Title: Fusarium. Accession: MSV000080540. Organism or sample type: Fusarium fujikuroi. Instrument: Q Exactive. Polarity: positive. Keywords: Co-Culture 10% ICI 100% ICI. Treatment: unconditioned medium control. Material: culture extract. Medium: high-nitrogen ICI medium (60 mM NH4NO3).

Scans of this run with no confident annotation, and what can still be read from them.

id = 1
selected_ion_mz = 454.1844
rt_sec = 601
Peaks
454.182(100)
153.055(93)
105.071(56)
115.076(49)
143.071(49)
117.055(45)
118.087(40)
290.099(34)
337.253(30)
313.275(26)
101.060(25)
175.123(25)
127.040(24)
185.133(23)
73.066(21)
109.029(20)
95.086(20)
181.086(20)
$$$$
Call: Small ions: 127.040 C6H7O3+, 118.087 C5H12NO2+, 117.055 C5H9O3+, 115.076 C6H11O2+, 109.029 C6H5O2+, 105.071 C8H9+, 101.060 C5H9O2+, 95.086 C7H11+.

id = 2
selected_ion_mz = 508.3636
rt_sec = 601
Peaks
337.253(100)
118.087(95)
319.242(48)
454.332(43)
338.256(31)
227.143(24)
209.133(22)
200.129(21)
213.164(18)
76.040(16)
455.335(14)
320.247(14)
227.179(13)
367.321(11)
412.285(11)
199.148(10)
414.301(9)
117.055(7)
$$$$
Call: Ion formula C29H50NO6+; adduct and structure open. Class: Steroids and steroid derivatives.
Fragment ions: m/z 76.040 C2H6NO2+; m/z 117.055 C5H9O3+; m/z 118.087 C5H12NO2+; m/z 199.148 C15H19+; m/z 200.129 C10H18NO3+; m/z 209.133 C16H17+; m/z 213.164 C16H21+; m/z 227.143 C16H19O+; m/z 367.321 C23H43O3+; m/z 412.285 C26H38NO3+; m/z 414.301 C26H40NO3+; m/z 454.332 C29H44NO3+

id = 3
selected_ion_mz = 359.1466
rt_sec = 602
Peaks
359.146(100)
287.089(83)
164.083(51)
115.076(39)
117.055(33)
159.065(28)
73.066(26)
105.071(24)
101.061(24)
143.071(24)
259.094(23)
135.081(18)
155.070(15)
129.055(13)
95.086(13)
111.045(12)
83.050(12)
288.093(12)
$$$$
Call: Likely formula C18H24O6 ([M+Na]+, ion C18H24NaO6+). This scan alone may not settle the call.
Fragment ions: m/z 73.066 C4H9O+; m/z 83.050 C5H7O+; m/z 95.086 C7H11+; m/z 101.061 C5H9O2+; m/z 105.071 C8H9+; m/z 111.045 C6H7O2+; m/z 115.076 C6H11O2+; m/z 117.055 C5H9O3+; m/z 129.055 C6H9O3+; m/z 135.081 C9H11O+; m/z 155.070 C8H11O3+; m/z 159.065 C7H11O4+; m/z 164.083 C10H12O2+•; m/z 259.094 C13H16NaO4+; m/z 287.089 C14H16NaO5+; m/z 359.146 precursor

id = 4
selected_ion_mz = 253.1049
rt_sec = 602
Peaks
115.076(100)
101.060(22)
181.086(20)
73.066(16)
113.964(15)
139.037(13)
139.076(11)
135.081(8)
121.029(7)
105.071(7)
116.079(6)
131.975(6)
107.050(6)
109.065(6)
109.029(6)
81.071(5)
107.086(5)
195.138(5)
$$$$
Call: Likely formula C11H18O5 ([M+Na]+, ion C11H18NaO5+). This ion alone may not settle the call.
Fragment ions: m/z 73.066 C4H9O+; m/z 81.071 C6H9+; m/z 101.060 C5H9O2+; m/z 105.071 C8H9+; m/z 107.050 C7H7O+; m/z 107.086 C8H11+; m/z 109.029 C6H5O2+; m/z 109.065 C7H9O+; m/z 115.076 C6H11O2+; m/z 121.029 C7H5O2+; m/z 135.081 C9H11O+; m/z 139.037 C5H8NaO3+; m/z 139.076 C8H11O2+; m/z 181.086 C10H13O3+

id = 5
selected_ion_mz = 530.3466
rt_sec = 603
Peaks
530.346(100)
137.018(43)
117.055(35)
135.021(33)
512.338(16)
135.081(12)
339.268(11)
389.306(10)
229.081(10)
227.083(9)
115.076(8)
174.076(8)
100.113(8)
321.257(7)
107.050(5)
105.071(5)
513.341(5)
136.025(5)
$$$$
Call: Best ion formula, uncertain: C31H48NO6+. This ion alone may not settle the call.
Fragment ions: m/z 100.113 C6H14N+; m/z 105.071 C8H9+; m/z 107.050 C7H7O+; m/z 115.076 C6H11O2+; m/z 117.055 C5H9O3+; m/z 135.081 C9H11O+; m/z 174.076 C7H12NO4+; m/z 321.257 C24H33+; m/z 339.268 C24H35O+; m/z 389.306 C25H41O3+; m/z 512.338 C31H46NO5+; m/z 530.346 precursor

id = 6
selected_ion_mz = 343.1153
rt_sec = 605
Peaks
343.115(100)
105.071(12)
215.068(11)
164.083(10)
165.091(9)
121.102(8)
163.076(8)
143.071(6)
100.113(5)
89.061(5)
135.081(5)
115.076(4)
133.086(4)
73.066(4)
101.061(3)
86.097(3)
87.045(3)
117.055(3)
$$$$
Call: Small ions: 135.081 C9H11O+, 133.086 C6H13O3+, 121.102 C9H13+, 117.055 C5H9O3+, 115.076 C6H11O2+, 105.071 C8H9+, 101.061 C5H9O2+, 100.113 C6H14N+, 89.061 C4H9O2+, 87.045 C4H7O2+, 86.097 C5H12N+. Possible markers: 133.086 (polyethylene glycol unit), 89.061 (polyethylene glycol unit), 86.097 (leucine or isoleucine immonium).

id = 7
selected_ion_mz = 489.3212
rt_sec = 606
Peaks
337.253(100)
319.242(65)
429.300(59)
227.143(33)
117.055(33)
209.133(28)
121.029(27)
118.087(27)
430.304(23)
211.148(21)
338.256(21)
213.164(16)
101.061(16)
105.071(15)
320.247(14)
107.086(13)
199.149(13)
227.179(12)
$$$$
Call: Likely formula C29H48O8 ([M+H-2H2O]+, ion C29H45O6+).
Fragment ions: m/z 101.061 C5H9O2+; m/z 105.071 C8H9+; m/z 107.086 C8H11+; m/z 117.055 C5H9O3+; m/z 121.029 C7H5O2+; m/z 199.149 C15H19+; m/z 209.133 C16H17+; m/z 211.148 C16H19+; m/z 213.164 C16H21+; m/z 227.143 C16H19O+; m/z 337.253 C24H33O+; m/z 429.300 C27H41O4+

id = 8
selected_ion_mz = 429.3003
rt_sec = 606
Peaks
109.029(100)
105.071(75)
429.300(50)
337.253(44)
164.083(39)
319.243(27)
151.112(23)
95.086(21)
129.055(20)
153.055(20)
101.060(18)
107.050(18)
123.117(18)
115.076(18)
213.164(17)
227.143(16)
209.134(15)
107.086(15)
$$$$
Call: Best ion formula, uncertain: C27H41O4+.
Fragment ions: m/z 95.086 C7H11+; m/z 101.060 C5H9O2+; m/z 105.071 C8H9+; m/z 107.050 C7H7O+; m/z 107.086 C8H11+; m/z 109.029 C6H5O2+; m/z 115.076 C6H11O2+; m/z 123.117 C9H15+; m/z 129.055 C6H9O3+; m/z 151.112 C10H15O+; m/z 153.055 C8H9O3+; m/z 164.083 C10H12O2+•; m/z 209.134 C16H17+; m/z 213.164 C16H21+; m/z 227.143 C16H19O+; m/z 319.243 C24H31+; m/z 337.253 C24H33O+; m/z 429.300 precursor

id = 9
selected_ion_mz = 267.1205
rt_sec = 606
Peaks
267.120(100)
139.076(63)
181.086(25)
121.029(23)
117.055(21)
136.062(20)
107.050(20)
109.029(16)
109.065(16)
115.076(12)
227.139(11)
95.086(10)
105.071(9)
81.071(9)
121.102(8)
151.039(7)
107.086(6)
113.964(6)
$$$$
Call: Likely formula C12H20O5 ([M+Na]+, ion C12H20NaO5+). This ion alone may not settle the call.
Fragment ions: m/z 81.071 C6H9+; m/z 95.086 C7H11+; m/z 105.071 C8H9+; m/z 107.050 C7H7O+; m/z 107.086 C8H11+; m/z 109.029 C6H5O2+; m/z 109.065 C7H9O+; m/z 115.076 C6H11O2+; m/z 117.055 C5H9O3+; m/z 121.029 C7H5O2+; m/z 121.102 C9H13+; m/z 139.076 C8H11O2+; m/z 181.086 C10H13O3+; m/z 267.120 precursor

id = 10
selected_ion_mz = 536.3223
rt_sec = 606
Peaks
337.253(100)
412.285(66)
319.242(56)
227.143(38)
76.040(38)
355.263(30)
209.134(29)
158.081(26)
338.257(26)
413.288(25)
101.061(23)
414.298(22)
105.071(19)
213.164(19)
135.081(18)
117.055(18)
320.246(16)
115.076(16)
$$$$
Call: Small ions: 135.081 C9H11O+, 117.055 C5H9O3+, 115.076 C6H11O2+, 105.071 C8H9+, 101.061 C5H9O2+.

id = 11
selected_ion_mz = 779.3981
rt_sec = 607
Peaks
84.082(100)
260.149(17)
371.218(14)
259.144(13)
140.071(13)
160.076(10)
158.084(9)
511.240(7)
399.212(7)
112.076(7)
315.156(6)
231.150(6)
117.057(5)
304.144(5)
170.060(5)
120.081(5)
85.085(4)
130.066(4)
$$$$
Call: Small ions: 140.071 C7H10NO2+, 112.076 C6H10NO+, 84.082 C5H10N+. Possible markers: 84.082 (lysine or pipecolate immonium).

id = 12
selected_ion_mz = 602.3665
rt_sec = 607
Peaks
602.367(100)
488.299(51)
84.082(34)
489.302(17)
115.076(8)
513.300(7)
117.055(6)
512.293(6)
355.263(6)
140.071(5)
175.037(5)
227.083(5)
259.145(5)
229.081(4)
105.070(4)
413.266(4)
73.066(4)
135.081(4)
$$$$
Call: Likely formula C32H53NO8 ([M+Na]+, ion C32H53NNaO8+).
Fragment ions: m/z 73.066 C4H9O+; m/z 84.082 C5H10N+; m/z 105.070 C8H9+; m/z 115.076 C6H11O2+; m/z 117.055 C5H9O3+; m/z 135.081 C9H11O+; m/z 140.071 C7H10NO2+; m/z 175.037 C8H8NaO3+; m/z 413.266 C24H38NaO4+; m/z 488.299 C26H43NNaO6+; m/z 602.367 precursor

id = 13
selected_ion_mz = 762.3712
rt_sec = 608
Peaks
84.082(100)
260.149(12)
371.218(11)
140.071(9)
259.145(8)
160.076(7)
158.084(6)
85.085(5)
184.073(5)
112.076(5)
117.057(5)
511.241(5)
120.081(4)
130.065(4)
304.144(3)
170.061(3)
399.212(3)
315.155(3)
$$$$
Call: Small ions: 140.071 C7H10NO2+, 112.076 C6H10NO+, 84.082 C5H10N+. Possible markers: 84.082 (lysine or pipecolate immonium).

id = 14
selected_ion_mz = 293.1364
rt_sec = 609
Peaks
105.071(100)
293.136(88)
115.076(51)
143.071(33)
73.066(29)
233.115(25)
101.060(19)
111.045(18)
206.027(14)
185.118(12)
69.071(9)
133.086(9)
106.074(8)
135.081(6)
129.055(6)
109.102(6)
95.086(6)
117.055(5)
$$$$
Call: Likely formula C14H22O5 ([M+Na]+, ion C14H22NaO5+). This scan alone may not settle the call.
Fragment ions: m/z 69.071 C5H9+; m/z 73.066 C4H9O+; m/z 95.086 C7H11+; m/z 101.060 C5H9O2+; m/z 105.071 C8H9+; m/z 109.102 C8H13+; m/z 111.045 C6H7O2+; m/z 115.076 C6H11O2+; m/z 117.055 C5H9O3+; m/z 129.055 C6H9O3+; m/z 133.086 C6H13O3+; m/z 135.081 C9H11O+; m/z 185.118 C10H17O3+; m/z 233.115 C12H18NaO3+; m/z 293.136 precursor

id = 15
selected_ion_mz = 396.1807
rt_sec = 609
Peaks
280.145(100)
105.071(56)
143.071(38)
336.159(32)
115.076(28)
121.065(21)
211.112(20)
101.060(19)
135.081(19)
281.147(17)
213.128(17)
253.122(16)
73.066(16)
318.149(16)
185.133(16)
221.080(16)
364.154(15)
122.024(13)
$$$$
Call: Best ion formula, uncertain: C23H26NO5+.
Fragment ions: m/z 73.066 C4H9O+; m/z 101.060 C5H9O2+; m/z 105.071 C8H9+; m/z 115.076 C6H11O2+; m/z 121.065 C8H9O+; m/z 122.024 C6H4NO2+; m/z 135.081 C9H11O+; m/z 185.133 C14H17+; m/z 211.112 C15H15O+; m/z 213.128 C15H17O+; m/z 221.080 C12H13O4+; m/z 253.122 C17H17O2+; m/z 318.149 C21H20NO2+; m/z 336.159 C21H22NO3+; m/z 364.154 C22H22NO4+

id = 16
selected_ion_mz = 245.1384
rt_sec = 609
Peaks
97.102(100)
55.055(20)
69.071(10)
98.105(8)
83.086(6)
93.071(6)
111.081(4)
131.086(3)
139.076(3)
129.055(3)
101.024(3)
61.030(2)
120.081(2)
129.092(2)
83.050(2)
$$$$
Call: Best ion formula, uncertain: C12H21O5+. This ion alone may not settle the call.
Fragment ions: m/z 69.071 C5H9+; m/z 83.086 C6H11+; m/z 93.071 C7H9+; m/z 97.102 C7H13+

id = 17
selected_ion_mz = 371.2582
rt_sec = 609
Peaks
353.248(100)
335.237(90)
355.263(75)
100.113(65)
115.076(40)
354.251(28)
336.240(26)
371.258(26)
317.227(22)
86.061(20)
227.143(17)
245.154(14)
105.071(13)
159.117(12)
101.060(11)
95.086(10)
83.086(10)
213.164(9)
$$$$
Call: Likely formula C24H38O5 ([M+H-2H2O]+, ion C24H35O3+). Class: Steroids and steroid derivatives.
Fragment ions: m/z 83.086 C6H11+; m/z 95.086 C7H11+; m/z 101.060 C5H9O2+; m/z 105.071 C8H9+; m/z 115.076 C6H11O2+; m/z 159.117 C12H15+; m/z 213.164 C16H21+; m/z 227.143 C16H19O+; m/z 245.154 C16H21O2+; m/z 317.227 C24H29+; m/z 335.237 C24H31O+; m/z 353.248 C24H33O2+; m/z 371.258 precursor
Candidates for C24H38O5 [M+H-2H2O]+, with the chance of each: 7-Ketodeoxycholic acid, CC(CCC(=O)O)C1CCC2C3C(=O)CC4CC(O)CCC4(C)C3CC(O)C12C: 0.12; something else: 0.88

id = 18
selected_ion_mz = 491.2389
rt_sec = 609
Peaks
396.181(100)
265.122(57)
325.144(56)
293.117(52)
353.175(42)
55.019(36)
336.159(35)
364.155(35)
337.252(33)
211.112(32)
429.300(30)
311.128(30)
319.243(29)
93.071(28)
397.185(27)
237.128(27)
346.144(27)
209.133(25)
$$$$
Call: Best ion formula, uncertain: C25H35N2O8+.
Fragment ions: m/z 93.071 C7H9+; m/z 209.133 C16H17+; m/z 211.112 C15H15O+; m/z 237.128 C17H17O+; m/z 265.122 C18H17O2+; m/z 311.128 C19H19O4+; m/z 319.243 C24H31+; m/z 325.144 C20H21O4+; m/z 337.252 C24H33O+; m/z 346.144 C22H20NO3+; m/z 353.175 C22H25O4+; m/z 364.155 C22H22NO4+; m/z 396.181 C23H26NO5+

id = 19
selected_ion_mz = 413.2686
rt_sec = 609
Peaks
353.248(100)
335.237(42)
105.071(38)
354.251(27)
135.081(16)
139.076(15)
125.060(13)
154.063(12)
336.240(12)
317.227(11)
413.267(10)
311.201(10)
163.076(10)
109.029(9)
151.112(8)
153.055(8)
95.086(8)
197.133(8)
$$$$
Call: Tentatively CC(=O)OC1CCC2(C)C(CCC3C2CC(=O)C2(C)C3CC3CC(C)=CC(=O)C32)C1 or a related isomer (C26H36O4, [M+H]+). Class: Steroids and steroid derivatives.
Fragment ions: m/z 95.086 C7H11+; m/z 105.071 C8H9+; m/z 109.029 C6H5O2+; m/z 125.060 C7H9O2+; m/z 135.081 C9H11O+; m/z 139.076 C8H11O2+; m/z 151.112 C10H15O+; m/z 153.055 C8H9O3+; m/z 154.063 C8H10O3+•; m/z 163.076 C10H11O2+; m/z 197.133 C15H17+; m/z 311.201 C21H27O2+; m/z 317.227 C24H29+; m/z 335.237 C24H31O+; m/z 353.248 C24H33O2+; m/z 413.267 precursor
Candidates for C26H36O4 [M+H]+, with the chance of each: CC(=O)OC1CCC2(C)C(CCC3C2CC(=O)C2(C)C3CC3CC(C)=CC(=O)C32)C1: 0.16; something else: 0.84

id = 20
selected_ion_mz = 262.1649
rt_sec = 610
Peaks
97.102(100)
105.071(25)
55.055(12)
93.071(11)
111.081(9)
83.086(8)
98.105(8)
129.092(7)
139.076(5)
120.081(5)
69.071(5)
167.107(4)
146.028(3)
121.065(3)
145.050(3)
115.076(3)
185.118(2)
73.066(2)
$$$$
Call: Likely formula C12H20O5 ([M+NH4]+, ion C12H24NO5+).
Fragment ions: m/z 55.055 C4H7+; m/z 69.071 C5H9+; m/z 83.086 C6H11+; m/z 93.071 C7H9+; m/z 97.102 C7H13+; m/z 105.071 C8H9+; m/z 111.081 C7H11O+; m/z 129.092 C7H13O2+; m/z 139.076 C8H11O2+; m/z 167.107 C10H15O2+

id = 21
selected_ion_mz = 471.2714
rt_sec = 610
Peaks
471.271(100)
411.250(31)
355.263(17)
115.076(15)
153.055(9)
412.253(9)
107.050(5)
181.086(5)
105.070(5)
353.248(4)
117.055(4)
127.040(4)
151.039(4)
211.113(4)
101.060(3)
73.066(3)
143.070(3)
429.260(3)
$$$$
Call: Likely formula C26H40O6 ([M+Na]+, ion C26H40NaO6+).
Fragment ions: m/z 73.066 C4H9O+; m/z 101.060 C5H9O2+; m/z 105.070 C8H9+; m/z 107.050 C7H7O+; m/z 115.076 C6H11O2+; m/z 117.055 C5H9O3+; m/z 127.040 C6H7O3+; m/z 151.039 C8H7O3+; m/z 153.055 C8H9O3+; m/z 181.086 C10H13O3+; m/z 211.113 C15H15O+; m/z 411.250 C24H36NaO4+; m/z 429.260 C24H38NaO5+; m/z 471.271 precursor

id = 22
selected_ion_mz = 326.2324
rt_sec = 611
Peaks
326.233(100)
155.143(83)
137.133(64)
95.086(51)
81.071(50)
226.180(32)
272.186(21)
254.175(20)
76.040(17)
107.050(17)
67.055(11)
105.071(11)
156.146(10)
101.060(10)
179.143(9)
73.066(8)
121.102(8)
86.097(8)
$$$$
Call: Likely formula C18H31NO4 ([M+H]+, ion C18H32NO4+).
Fragment ions: m/z 67.055 C5H7+; m/z 73.066 C4H9O+; m/z 76.040 C2H6NO2+; m/z 81.071 C6H9+; m/z 86.097 C5H12N+; m/z 95.086 C7H11+; m/z 101.060 C5H9O2+; m/z 105.071 C8H9+; m/z 107.050 C7H7O+; m/z 121.102 C9H13+; m/z 137.133 C10H17+; m/z 155.143 C10H19O+; m/z 179.143 C12H19O+; m/z 226.180 C13H24NO2+; m/z 254.175 C14H24NO3+; m/z 272.186 C14H26NO4+; m/z 326.233 precursor

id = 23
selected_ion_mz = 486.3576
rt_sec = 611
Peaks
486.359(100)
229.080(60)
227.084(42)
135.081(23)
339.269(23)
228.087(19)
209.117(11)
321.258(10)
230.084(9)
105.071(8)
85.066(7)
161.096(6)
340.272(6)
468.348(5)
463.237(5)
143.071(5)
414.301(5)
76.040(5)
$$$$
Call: Best ion formula, uncertain: C30H48NO4+. This ion alone may not settle the call.

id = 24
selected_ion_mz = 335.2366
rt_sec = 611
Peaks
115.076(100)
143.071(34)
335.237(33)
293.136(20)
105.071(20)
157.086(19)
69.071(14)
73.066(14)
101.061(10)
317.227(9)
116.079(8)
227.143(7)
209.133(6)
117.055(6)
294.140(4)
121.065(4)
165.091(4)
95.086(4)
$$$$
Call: Ion formula C24H31O+; adduct and structure open. Possibly formed in the source. Some main peaks are unassigned, so the spectrum may be mixed.

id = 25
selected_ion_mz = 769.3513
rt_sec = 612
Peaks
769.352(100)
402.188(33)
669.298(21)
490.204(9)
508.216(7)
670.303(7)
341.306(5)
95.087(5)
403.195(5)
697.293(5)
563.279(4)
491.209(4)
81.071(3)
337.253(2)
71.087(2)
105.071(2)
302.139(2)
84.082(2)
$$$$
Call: Small ions: 105.071 C8H9+, 84.082 C5H10N+, 81.071 C6H9+.
